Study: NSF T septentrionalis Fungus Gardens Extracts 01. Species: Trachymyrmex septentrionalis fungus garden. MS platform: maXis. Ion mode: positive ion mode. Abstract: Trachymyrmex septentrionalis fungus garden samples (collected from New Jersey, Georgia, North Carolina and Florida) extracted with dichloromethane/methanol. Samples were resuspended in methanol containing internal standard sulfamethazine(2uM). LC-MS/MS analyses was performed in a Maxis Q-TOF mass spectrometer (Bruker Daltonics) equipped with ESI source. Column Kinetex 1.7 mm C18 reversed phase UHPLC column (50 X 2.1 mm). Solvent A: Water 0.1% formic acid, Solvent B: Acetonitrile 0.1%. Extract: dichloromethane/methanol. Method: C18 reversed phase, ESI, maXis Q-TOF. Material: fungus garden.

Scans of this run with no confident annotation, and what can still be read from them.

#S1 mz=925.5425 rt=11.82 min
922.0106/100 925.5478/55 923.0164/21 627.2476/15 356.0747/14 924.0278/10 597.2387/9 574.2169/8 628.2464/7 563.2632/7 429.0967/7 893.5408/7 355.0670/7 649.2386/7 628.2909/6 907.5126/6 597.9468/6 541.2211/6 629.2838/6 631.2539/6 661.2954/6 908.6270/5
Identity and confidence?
Tentative composition C55H74N4NaO7+. A better scan would help confirm this. Some main peaks are unassigned, so the spectrum may be mixed.

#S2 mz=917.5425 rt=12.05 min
639.2419/100(C35H35N4O8+) 640.2489/42 552.2347/26(C29H34N3O8+) 899.5278/24(C55H71N4O7+ (loss of H2O)) 621.2316/21(C35H33N4O7+) 579.2200/18 900.5391/17(C55H72N4O7+•) 622.2355/14 580.2230/11 641.2614/11(C35H37N4O8+) 553.2365/8 517.2184/8 901.5347/8 535.2311/8 595.2723/7 611.2520/7(C34H35N4O7+) 551.2268/6(C32H31N4O5+) 607.2470/5 623.2391/5 638.2303/4 612.2558/4(C36H38NO8+) 596.2576/4
Identity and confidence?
Tentative composition C55H73N4O8+.

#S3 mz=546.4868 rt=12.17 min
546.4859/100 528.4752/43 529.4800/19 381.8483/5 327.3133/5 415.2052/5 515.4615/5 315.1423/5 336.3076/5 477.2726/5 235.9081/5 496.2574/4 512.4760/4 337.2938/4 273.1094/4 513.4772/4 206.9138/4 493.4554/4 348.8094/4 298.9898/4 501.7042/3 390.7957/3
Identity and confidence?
Tentative composition C35H64NO3+.

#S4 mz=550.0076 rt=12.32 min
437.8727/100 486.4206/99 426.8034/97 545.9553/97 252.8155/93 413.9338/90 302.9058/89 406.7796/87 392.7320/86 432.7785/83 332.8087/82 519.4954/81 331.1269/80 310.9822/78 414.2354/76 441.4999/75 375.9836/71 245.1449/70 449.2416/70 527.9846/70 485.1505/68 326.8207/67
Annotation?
Reads as inorganic or metal-containing ion.
